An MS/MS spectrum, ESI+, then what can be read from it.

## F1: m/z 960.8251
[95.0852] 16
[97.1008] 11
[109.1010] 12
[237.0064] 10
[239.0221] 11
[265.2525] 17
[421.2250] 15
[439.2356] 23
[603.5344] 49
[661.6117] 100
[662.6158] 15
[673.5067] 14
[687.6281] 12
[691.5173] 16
Fragments with one fitting formula: 109.1010 C8H13+, 97.1008 C7H13+, 95.0852 C7H11+. Retention time: 1751 s.

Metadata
Sample origin: Homo sapiens
MS platform: LTQ Velos ETD
Study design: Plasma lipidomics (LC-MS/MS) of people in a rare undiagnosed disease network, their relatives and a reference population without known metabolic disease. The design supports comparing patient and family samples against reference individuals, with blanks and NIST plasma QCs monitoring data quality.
Method: LC-MS/MS lipidomics positive mode
Material: blood plasma
Clinical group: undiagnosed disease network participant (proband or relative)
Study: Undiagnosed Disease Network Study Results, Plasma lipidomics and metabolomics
